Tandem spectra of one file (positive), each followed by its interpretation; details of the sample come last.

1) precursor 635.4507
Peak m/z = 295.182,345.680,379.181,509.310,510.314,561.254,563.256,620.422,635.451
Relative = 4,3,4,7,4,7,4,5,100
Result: Composition C35H64NaO8+; not identified further. This scan alone may not settle the call. Retention time: 11.6 min.

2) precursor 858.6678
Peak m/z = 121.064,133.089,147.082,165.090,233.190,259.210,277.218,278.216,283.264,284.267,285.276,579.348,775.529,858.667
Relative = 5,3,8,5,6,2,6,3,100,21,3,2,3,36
ann = C8H9O+,-,-,C10H13O2+,C16H25O+,-,C18H29O2+,-,C18H35O2+,-,-,-,-,C48H92NO11+ (precursor)
Result: [M+NH4]+ of C48H88O11; a weak lead is CCCCCCCCCCCCCCCC(=O)OCCOCCOCCOCCOCCOCCOCCOCCOCCOc1ccc(CCCCCCCC)cc1 or something close to it. Likely class: Benzene and substituted derivatives. (p = 0.53). Retention time: 12.1 min.
Chance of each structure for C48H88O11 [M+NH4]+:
CCCCCCCCCCCCCCCC(=O)OCCOCCOCCOCCOCCOCCOCCOCCOCCOc1ccc(CCCCCCCC)cc1, p=0.43
CCCCCCCCCCCCCCCC(=O)OCCOCCOCCOCCOCCOCCOCCOCCOCCOc1ccc(C(C)(C)CC(C)(C)C)cc1 (in silico), p=0.03
not listed, p=0.54

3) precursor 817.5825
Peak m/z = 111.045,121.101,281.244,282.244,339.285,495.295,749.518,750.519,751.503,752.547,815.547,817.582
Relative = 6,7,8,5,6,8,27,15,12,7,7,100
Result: Neutral losses: C5H8 to 749.518. Small ions: 121.101 C9H13+, 111.045 C6H7O2+. Formula: undetermined. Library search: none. Retention time: 11.5 min.

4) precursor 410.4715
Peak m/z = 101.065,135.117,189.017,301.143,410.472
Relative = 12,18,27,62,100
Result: Best ion formula, uncertain: C28H60N+. Retention time: 10.2 min.

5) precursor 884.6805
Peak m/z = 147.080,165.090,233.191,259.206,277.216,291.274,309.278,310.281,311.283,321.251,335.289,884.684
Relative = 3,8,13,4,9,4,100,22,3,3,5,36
ann = -,C10H13O2+,C16H25O+,-,C18H29O2+,-,C20H37O2+,-,-,-,-,C50H94NO11+ (precursor)
Result: Likely formula C50H90O11 ([M+NH4]+, ion C50H94NO11+). (p = 0.81). Retention time: 12.1 min.
Chance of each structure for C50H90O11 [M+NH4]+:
CCCCCCCCC=CCCCCCCCC(=O)OCCOCCOCCOCCOCCOCCOCCOCCOCCOc1ccc(CCCCCCCC)cc1 (in silico), p=0.20
not listed, p=0.80

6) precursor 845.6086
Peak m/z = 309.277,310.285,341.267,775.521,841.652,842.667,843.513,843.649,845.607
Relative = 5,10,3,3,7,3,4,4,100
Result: Best ion formula, uncertain: C48H86NaO10+. Another ion of the same compound would help confirm this. Retention time: 12.2 min.

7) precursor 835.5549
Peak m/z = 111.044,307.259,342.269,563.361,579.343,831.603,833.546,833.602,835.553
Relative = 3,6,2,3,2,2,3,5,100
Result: Best ion formula, uncertain: C45H80NaO12+. Another ion of the same compound would help confirm this. Retention time: 11.6 min.

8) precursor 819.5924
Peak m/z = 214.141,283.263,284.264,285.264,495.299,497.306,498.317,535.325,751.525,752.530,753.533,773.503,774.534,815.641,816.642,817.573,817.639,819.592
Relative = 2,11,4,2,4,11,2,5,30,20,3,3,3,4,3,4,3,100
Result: Best ion formula, uncertain: C46H84NaO10+. Another ion of the same compound would help confirm this. Retention time: 12.2 min.

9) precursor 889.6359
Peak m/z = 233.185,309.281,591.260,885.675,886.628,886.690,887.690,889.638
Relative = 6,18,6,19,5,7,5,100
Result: Best ion formula, uncertain: C50H90NaO11+. Another ion of the same compound would help confirm this. Retention time: 12.1 min.

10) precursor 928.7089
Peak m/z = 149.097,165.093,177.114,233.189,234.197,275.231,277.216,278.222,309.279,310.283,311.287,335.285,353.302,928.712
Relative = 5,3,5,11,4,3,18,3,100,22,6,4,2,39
ann = C10H13O+,-,-,C16H25O+,-,-,C18H29O2+,-,C20H37O2+,-,-,-,-,C52H98NO12+ (precursor)
Result: Best ion formula, uncertain: C52H98NO12+. (p = 0.65). Retention time: 12.1 min.
Chance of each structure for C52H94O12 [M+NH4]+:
CCCCCCCCC=CCCCCCCCC(=O)OCCOCCOCCOCCOCCOCCOCCOCCOCCOCCOc1ccc(CCCCCCCC)cc1 (in silico), p=0.14
not listed, p=0.86

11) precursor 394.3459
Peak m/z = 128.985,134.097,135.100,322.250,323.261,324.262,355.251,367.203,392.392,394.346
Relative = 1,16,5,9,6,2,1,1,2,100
ann = -,C9H12N+,-,-,C23H33N+•,-,-,-,-,C28H44N+ (precursor)
Result: [M+H]+ of C28H43N; best candidate, uncertain: DODPA, CC(C)(C)CC(C)(C)c1ccc(Nc2ccc(C(C)(C)CC(C)(C)C)cc2)cc1. This scan alone may not settle the call. (p = 0.66). Retention time: 11.0 min.
Chance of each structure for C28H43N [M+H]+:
DODPA, CC(C)(C)CC(C)(C)c1ccc(Nc2ccc(C(C)(C)CC(C)(C)C)cc2)cc1, p=0.66
CCC(C)CC(C)(C)c1ccc(Nc2ccc(C(C)(C)CC(C)(C)C)cc2)cc1, p=0.05
not listed, p=0.29

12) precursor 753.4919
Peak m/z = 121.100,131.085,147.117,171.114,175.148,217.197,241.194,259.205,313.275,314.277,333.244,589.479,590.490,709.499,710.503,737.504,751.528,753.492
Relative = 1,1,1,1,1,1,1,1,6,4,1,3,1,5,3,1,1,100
ann = C9H13+,C10H11+,C11H15+,-,C13H19+,-,C18H25+,C18H27O+,C19H37O3+,-,C21H33O3+,C37H65O5+,C37H66O5+•,C37H74O10P+,-,-,-,C38H74O12P+ (precursor)
Result: Tentatively the lipid PI O-29:1 (C38H73O12P, [M+H]+). This scan alone may not settle the call. (p = 0.66). Retention time: 10.3 min.

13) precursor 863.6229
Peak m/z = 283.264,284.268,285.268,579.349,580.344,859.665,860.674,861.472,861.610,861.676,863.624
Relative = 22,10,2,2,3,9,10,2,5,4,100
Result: Composition C48H88NaO11+; not identified further. Another ion of the same compound would help confirm this. Retention time: 12.1 min.

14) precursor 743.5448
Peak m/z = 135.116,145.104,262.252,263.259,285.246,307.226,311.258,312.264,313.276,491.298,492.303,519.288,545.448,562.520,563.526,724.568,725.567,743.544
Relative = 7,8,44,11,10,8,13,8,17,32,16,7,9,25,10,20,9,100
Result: Best ion formula, uncertain: C43H76NaO8+. Another ion of the same compound would help confirm this. Retention time: 11.1 min.

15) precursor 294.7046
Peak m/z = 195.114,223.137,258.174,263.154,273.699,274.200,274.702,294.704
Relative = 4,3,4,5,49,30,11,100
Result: Reads as inorganic or metal-containing ion. This scan alone may not settle the call. (p = 0.68). Retention time: 10.6 min.

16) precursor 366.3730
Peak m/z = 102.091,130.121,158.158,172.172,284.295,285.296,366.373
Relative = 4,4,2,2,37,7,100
ann = C5H12NO+,-,-,-,C18H38NO+,-,C24H48NO+ (precursor)
Result: [M+H]+ of C24H47NO; probably N-cyclohexyloctadecanamide, CCCCCCCCCCCCCCCCCC(=O)NC1CCCCC1 or a near isomer. (p = 0.77). Retention time: 10.6 min.
Chance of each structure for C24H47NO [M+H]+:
N-cyclohexyloctadecanamide, CCCCCCCCCCCCCCCCCC(=O)NC1CCCCC1, p=0.77
not listed, p=0.23

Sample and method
Organism: Cyanobacteria
Mass spectrometer: maXis
Dataset: Cyanobacteria Plate 32 33 34
Tags: cyanobacterial extracts
